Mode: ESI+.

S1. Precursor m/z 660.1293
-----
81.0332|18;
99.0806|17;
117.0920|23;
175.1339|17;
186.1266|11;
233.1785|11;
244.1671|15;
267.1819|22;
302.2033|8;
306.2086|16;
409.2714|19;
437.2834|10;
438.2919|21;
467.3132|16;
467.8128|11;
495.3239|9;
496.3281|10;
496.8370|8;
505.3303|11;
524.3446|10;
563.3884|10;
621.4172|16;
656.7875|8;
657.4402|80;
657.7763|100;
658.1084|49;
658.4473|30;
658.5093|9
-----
By mass alone: 99.0806 C6H11O+. RT = 10.0 min

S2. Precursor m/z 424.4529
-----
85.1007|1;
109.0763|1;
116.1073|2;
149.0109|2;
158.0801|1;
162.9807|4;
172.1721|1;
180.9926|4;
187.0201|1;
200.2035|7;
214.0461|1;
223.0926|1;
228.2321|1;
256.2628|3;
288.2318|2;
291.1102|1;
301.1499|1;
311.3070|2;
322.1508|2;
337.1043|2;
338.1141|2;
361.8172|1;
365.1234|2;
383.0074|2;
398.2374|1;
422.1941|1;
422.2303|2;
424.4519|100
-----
Best ion formula, uncertain: C28H58NO+. A better scan would help confirm this. RT = 10.0 min

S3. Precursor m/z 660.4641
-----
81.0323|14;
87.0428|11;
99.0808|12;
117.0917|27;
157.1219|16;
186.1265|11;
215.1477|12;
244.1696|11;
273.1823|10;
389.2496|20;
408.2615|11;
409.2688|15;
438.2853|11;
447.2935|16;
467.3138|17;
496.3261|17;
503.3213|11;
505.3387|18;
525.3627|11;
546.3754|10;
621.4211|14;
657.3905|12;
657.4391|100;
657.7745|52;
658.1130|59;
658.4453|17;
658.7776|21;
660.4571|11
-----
By mass alone: 117.0917 C6H13O2+, 99.0808 C6H11O+. RT = 10.0 min

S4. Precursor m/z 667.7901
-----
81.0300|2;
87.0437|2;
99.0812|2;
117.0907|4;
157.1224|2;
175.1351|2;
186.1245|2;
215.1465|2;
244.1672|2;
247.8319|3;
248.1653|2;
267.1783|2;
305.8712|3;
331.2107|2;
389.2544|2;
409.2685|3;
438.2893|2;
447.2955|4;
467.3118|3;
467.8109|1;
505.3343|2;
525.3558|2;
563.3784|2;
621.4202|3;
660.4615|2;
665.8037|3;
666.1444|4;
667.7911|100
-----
Likely inorganic or metal-containing ion. A better scan would help confirm this. RT = 10.0 min

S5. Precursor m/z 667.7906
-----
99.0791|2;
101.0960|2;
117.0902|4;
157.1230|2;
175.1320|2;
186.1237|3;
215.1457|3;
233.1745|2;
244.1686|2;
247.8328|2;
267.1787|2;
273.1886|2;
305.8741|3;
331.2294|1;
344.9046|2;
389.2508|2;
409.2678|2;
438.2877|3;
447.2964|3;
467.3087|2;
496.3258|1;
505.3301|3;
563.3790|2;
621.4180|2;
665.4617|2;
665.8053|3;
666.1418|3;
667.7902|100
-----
Likely inorganic or metal-containing ion. A better scan would help confirm this. RT = 10.0 min

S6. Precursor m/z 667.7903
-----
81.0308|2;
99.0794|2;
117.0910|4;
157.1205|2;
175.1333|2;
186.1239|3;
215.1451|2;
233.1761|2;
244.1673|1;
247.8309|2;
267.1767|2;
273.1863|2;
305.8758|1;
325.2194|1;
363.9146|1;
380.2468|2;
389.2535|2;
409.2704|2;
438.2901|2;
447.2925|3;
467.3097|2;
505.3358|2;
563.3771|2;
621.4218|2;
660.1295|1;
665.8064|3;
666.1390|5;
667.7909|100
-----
Likely inorganic or metal-containing ion. A better scan would help confirm this. RT = 10.0 min

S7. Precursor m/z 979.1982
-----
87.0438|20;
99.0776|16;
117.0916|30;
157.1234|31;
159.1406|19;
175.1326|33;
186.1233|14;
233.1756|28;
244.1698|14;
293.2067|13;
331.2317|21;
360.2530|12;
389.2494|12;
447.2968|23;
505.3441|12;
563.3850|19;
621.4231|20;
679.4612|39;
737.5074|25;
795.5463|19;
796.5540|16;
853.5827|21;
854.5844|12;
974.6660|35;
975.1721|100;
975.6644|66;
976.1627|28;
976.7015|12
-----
By mass alone: 117.0916 C6H13O2+, 87.0438 C4H7O2+. RT = 10.0 min

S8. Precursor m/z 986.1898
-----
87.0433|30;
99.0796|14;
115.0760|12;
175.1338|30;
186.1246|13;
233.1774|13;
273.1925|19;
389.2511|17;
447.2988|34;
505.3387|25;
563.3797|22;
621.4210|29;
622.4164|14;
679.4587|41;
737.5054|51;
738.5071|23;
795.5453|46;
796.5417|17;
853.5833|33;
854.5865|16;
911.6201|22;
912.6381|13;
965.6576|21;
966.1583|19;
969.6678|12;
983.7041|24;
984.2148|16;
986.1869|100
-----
By mass alone: 115.0760 C6H11O2+, 87.0433 C4H7O2+. RT = 10.0 min

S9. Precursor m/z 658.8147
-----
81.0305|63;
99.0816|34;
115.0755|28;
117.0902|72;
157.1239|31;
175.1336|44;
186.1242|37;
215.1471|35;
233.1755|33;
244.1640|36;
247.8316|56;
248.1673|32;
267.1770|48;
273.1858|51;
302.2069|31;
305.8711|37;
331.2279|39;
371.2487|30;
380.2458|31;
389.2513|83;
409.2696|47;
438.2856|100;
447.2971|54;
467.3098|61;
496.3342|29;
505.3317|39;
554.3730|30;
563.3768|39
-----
By mass alone: 115.0755 C6H11O2+. RT = 10.1 min

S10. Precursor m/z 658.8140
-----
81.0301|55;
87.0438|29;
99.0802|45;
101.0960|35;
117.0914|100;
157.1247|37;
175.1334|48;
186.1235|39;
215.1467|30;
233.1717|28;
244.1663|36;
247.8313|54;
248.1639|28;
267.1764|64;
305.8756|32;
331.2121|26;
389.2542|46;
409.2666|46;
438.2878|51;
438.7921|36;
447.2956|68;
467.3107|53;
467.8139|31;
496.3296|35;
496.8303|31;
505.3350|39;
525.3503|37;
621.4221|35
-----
By mass alone: 117.0914 C6H13O2+, 87.0438 C4H7O2+. RT = 10.1 min

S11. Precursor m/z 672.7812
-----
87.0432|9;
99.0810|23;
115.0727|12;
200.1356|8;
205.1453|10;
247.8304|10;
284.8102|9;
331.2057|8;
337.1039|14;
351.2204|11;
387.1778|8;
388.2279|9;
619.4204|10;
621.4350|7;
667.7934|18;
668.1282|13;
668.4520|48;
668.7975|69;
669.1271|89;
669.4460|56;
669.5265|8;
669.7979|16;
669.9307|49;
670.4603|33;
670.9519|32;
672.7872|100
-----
By mass alone: 99.0810 C6H11O+, 87.0432 C4H7O2+. RT = 10.1 min

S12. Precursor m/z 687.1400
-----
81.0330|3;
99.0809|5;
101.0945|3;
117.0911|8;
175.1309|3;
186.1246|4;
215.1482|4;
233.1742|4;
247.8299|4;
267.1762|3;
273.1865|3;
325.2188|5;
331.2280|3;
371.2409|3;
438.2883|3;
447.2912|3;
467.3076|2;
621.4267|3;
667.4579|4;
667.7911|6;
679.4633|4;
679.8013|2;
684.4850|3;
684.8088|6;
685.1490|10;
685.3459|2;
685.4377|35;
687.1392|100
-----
By mass alone: 117.0911 C6H13O2+, 99.0809 C6H11O+. RT = 10.2 min

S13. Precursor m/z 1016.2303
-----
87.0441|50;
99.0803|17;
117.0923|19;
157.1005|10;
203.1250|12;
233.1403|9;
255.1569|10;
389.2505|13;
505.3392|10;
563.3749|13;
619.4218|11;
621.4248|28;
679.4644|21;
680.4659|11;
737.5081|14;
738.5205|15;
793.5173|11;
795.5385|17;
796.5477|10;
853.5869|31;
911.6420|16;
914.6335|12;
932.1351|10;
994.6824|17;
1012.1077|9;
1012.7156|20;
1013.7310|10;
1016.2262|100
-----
By mass alone: 157.1005 C12H13+, 87.0441 C4H7O2+. RT = 10.2 min

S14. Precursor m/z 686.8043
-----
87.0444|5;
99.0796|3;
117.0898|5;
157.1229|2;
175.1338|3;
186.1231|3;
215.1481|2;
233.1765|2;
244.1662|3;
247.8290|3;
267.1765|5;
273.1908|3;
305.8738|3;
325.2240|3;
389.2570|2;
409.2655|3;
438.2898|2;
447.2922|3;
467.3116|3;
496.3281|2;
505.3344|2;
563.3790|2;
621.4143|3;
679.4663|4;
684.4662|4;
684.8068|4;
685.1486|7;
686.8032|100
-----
By mass alone: 157.1229 C9H17O2+, 87.0444 C4H7O2+. RT = 10.2 min

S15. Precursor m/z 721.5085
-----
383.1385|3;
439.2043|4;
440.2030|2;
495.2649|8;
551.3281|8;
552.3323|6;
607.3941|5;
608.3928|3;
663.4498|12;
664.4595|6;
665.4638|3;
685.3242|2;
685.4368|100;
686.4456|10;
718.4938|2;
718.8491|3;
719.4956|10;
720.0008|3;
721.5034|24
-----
Best ion formula, uncertain: C44H70N2O4P+. This ion alone may not settle the call. Some main peaks are unassigned, so the spectrum may be mixed. RT = 10.3 min

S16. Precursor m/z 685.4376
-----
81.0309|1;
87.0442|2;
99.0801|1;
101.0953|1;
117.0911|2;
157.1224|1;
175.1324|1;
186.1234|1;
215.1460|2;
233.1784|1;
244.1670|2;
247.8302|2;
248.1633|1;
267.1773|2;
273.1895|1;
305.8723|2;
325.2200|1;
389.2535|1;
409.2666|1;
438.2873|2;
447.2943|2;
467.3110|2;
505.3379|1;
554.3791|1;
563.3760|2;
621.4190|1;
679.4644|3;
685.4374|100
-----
Precursor loses CH2O2 + H2O to 621.4190. Best ion formula, uncertain: C42H63NaO4P+. This ion alone may not settle the call. RT = 10.3 min

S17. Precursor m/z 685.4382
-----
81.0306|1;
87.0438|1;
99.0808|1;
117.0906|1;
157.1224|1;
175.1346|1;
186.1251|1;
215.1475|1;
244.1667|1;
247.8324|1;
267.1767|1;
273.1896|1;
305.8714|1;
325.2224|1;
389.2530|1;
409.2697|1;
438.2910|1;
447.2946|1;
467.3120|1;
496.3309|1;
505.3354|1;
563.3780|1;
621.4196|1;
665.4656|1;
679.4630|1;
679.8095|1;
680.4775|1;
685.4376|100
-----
Precursor loses CH2O2 + H2O to 621.4196. Best ion formula, uncertain: C42H63NaO4P+. This ion alone may not settle the call. RT = 10.3 min

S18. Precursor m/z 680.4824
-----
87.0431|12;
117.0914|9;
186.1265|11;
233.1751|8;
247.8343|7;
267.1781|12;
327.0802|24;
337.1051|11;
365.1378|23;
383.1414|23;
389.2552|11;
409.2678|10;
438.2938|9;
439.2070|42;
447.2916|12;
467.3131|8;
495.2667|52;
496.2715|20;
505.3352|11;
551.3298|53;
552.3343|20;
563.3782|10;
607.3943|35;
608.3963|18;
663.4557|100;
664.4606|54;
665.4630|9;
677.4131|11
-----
Precursor loses NH3 to 663.4557. [M+NH4]+ of C42H63O4P, probably Tris(2,4-di-tert-butylphenyl)phosphate, CC(C)(C)c1ccc(OP(=O)(Oc2ccc(C(C)(C)C)cc2C(C)(C)C)Oc2ccc(C(C)(C)C)cc2C(C)(C)C)c(C(C)(C)C)c1. Class: Organic phosphoric acids and derivatives. RT = 10.3 min.
Possible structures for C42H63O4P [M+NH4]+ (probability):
  Tris(2,4-di-tert-butylphenyl)phosphate, CC(C)(C)c1ccc(OP(=O)(Oc2ccc(C(C)(C)C)cc2C(C)(C)C)Oc2ccc(C(C)(C)C)cc2C(C)(C)C)c(C(C)(C)C)c1, p=78%
  not listed, p=22%

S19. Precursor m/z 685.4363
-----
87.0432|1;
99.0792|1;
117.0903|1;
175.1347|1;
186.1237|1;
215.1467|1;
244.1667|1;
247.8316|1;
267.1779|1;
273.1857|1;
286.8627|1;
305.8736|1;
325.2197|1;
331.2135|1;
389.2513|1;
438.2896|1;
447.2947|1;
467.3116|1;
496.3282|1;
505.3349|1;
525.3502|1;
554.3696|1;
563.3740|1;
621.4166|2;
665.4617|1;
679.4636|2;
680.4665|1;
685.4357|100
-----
Best ion formula, uncertain: C42H63NaO4P+. This ion alone may not settle the call. RT = 10.3 min

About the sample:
Organism or sample type: Homo sapiens
Acquired on: maXis
Preparation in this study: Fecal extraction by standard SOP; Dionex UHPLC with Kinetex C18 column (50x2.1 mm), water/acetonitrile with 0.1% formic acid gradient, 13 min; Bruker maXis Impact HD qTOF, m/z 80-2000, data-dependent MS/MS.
Run details: material: feces
Title: Danone fermentation study
Repository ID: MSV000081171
